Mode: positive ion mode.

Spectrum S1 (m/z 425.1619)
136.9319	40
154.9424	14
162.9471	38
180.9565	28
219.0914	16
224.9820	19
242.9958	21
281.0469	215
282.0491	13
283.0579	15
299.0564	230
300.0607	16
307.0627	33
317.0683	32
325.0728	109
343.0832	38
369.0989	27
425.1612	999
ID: Reads as metal adduct ion. Retention 4.5 min.

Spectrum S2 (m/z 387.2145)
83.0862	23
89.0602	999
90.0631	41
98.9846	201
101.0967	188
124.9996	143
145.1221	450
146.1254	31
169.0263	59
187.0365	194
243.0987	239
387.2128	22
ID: Likely bis[2-(2-butoxyethoxy)ethyl] hydrogen phosphate, CCCCOCCOCCOP(=O)(O)OCCOCCOCCCC (C16H35O8P, [M+H]+). Class: Organic phosphoric acids and derivatives. Retention 4.5 min.
Candidates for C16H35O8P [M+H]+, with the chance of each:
- bis[2-(2-butoxyethoxy)ethyl] hydrogen phosphate, CCCCOCCOCCOP(=O)(O)OCCOCCOCCCC, p=0.70
- none of these, p=0.30
Annotated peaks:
- 387.2128: C16H36O8P+ precursor
- 243.0987: C8H20O6P+
- 187.0365: C4H12O6P+
- 169.0263: C4H10O5P+
- 145.1221: C8H17O2+
- 124.9996: C2H6O4P+
- 101.0967: C6H13O+
- 98.9846: H4O4P+
- 89.0602: C4H9O2+

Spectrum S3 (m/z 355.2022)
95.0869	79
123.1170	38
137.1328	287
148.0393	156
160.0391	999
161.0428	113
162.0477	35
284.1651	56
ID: Tentative composition C21H27N2O3+. Retention 5.6 min.
Annotated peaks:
- 284.1651: C18H22NO2+ (loss of C3H5NO)
- 160.0391: C9H6NO2+
- 148.0393: C8H6NO2+
- 137.1328: C10H17+

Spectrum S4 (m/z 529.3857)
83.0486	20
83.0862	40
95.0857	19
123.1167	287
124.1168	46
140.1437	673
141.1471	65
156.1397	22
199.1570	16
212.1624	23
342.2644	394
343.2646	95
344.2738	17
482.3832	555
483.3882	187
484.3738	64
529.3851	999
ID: Tentative composition C28H53N2O7+. Retention 5.3 min.
Annotated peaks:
- 529.3851: C28H53N2O7+ precursor
- 342.2644: C19H36NO4+
- 140.1437: C9H18N+
- 123.1167: C9H15+
- 83.0862: C6H11+

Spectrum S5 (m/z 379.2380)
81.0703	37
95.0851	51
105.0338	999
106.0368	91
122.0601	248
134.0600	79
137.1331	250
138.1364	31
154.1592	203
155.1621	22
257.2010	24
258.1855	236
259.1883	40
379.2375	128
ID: [M+H]+ of C24H30N2O2; best candidate, uncertain: N-[(5-benzamido-1,3,3-trimethylcyclohexyl)methyl]benzamide, CC1(C)CC(NC(=O)c2ccccc2)CC(C)(CNC(=O)c2ccccc2)C1. Class: Benzene and substituted derivatives. Retention 5.7 min.
Candidates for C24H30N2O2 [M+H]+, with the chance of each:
- N-[(5-benzamido-1,3,3-trimethylcyclohexyl)methyl]benzamide, CC1(C)CC(NC(=O)c2ccccc2)CC(C)(CNC(=O)c2ccccc2)C1, p=0.65
- N-[4-(2-benzamidopropan-2-yl)-1-methylcyclohexyl]benzamide, CC1(NC(=O)c2ccccc2)CCC(C(C)(C)NC(=O)c2ccccc2)CC1, p=0.04
- none of these, p=0.31
Annotated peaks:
- 379.2375: C24H31N2O2+ precursor
- 258.1855: C17H24NO+
- 154.1592: C10H20N+
- 137.1331: C10H17+
- 134.0600: C8H8NO+
- 122.0601: C7H8NO+
- 105.0338: C7H5O+
- 95.0851: C7H11+

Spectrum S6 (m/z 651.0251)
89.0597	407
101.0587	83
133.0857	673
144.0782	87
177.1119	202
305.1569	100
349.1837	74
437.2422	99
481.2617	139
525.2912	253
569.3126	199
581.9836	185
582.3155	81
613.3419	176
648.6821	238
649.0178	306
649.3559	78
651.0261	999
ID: Low-mass fragments fit 133.0857 C6H13O3+, 89.0597 C4H9O2+. Commonly read as 133.0857 (polyethylene glycol unit), 89.0597 (polyethylene glycol unit), though other structures fit. No confident formula. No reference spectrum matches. Retention 4.4 min.

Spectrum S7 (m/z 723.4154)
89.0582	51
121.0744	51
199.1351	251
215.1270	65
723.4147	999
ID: Tentative composition C35H63O15+. A better scan would help confirm this. Retention 4.9 min.

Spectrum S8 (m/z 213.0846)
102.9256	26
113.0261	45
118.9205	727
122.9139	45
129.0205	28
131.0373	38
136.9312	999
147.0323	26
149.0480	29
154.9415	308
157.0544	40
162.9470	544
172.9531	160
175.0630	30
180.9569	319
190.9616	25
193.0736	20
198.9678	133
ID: Reads as inorganic or metal-containing ion. Retention 4.5 min.

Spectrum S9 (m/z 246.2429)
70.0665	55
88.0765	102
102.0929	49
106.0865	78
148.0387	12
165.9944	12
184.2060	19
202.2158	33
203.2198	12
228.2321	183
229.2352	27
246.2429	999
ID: Composition C14H32NO2+; not identified further. A better scan would help confirm this. Retention 4.6 min.
Annotated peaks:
- 246.2429: C14H32NO2+ precursor
- 228.2321: C14H30NO+ (loss of H2O)
- 202.2158: C12H28NO+ (loss of C2H4O)
- 184.2060: C12H26N+ (loss of C2H6O2)

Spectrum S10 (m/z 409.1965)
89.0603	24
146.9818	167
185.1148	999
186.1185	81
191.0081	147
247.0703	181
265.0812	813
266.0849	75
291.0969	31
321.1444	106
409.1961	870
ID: [M+Na]+ of C16H35O8P; best candidate, uncertain: bis[2-(2-butoxyethoxy)ethyl] hydrogen phosphate, CCCCOCCOCCOP(=O)(O)OCCOCCOCCCC. Class: Organic phosphoric acids and derivatives. Retention 4.5 min.
Candidates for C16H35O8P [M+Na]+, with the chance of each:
- bis[2-(2-butoxyethoxy)ethyl] hydrogen phosphate, CCCCOCCOCCOP(=O)(O)OCCOCCOCCCC, p=0.69
- none of these, p=0.31
Annotated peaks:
- 409.1961: C16H35NaO8P+ precursor
- 321.1444: C12H27NaO6P+ (loss of C4H8O2)
- 265.0812: C8H19NaO6P+
- 247.0703: C8H17NaO5P+
- 191.0081: C4H9NaO5P+
- 185.1148: C8H18NaO3+
- 146.9818: C2H5NaO4P+

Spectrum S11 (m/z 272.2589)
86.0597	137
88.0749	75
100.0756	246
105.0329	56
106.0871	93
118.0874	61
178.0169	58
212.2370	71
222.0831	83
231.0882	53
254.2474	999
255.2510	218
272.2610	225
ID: Ion C16H34NO2+, likely [M+H]+ of C16H33NO2; structure open. Retention 5.4 min.
Candidates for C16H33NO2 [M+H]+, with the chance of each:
- CCCCCCCCCCCCN1CCOC(O)C1 (in silico), p=0.11
- none of these, p=0.89
Annotated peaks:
- 272.2610: C16H34NO2+ precursor
- 254.2474: C16H32NO+ (loss of H2O)
- 212.2370: C14H30N+ (loss of C2H4O2)
- 106.0871: C4H12NO2+
- 100.0756: C5H10NO+
- 88.0749: C4H10NO+
- 86.0597: C4H8NO+

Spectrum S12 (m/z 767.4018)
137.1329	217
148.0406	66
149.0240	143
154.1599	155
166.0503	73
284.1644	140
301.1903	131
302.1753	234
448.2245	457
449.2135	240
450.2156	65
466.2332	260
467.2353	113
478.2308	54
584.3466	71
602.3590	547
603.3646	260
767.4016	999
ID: Ion C44H55N4O8+, likely [M+H]+ of C44H54N4O8; structure open. Retention 5.7 min.
Annotated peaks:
- 767.4016: C44H55N4O8+ precursor
- 602.3590: C36H48N3O5+
- 584.3466: C36H46N3O4+
- 466.2332: C26H32N3O5+
- 449.2135: C22H31N3O7+•
- 302.1753: C18H24NO3+
- 301.1903: C18H25N2O2+
- 284.1644: C18H22NO2+
- 166.0503: C8H8NO3+
- 149.0240: C8H5O3+
- 137.1329: C10H17+

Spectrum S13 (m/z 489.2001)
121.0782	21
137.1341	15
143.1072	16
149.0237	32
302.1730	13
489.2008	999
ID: Tentative composition C26H30N2NaO6+. A better scan would help confirm this. Retention 4.9 min.
Annotated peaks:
- 489.2008: C26H30N2NaO6+ precursor
- 302.1730: C16H25NNaO3+
- 149.0237: C8H5O3+
- 143.1072: C8H15O2+

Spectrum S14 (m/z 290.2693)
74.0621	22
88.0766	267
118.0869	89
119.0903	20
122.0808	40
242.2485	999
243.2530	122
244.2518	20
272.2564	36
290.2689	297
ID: Tentative composition C16H36NO3+. Retention 5.4 min.
Candidates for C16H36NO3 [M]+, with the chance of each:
- dodecyl-hydroxy-bis(2-hydroxyethyl)azanium, CCCCCCCCCCCC[N+](O)(CCO)CCO, p=0.43
- none of these, p=0.57
Annotated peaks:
- 290.2689: C16H36NO3+ precursor
- 242.2485: C15H32NO+ (loss of CH4O2)
- 122.0808: C4H12NO3+
- 118.0869: C5H12NO2+

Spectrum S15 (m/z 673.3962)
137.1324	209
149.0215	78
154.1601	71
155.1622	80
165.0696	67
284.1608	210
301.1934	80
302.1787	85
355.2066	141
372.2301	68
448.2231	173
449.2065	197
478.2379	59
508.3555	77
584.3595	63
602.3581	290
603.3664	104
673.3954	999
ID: Tentative composition C39H53N4O6+. Retention 5.5 min.
Annotated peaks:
- 673.3954: C39H53N4O6+ precursor
- 602.3581: C36H48N3O5+ (loss of C3H5NO)
- 584.3595: C37H48N2O4+•
- 449.2065: C26H29N2O5+
- 448.2231: C26H30N3O4+
- 284.1608: C13H22N3O4+
- 165.0696: C13H9+
- 137.1324: C10H17+

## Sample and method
Source given for the study: Marine Sediment
Instrument: impact
Method: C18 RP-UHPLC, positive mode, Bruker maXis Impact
Material: marine reef sediment
Extract: 50% methanol
Study: SEED Sediment Samples Dec 2018
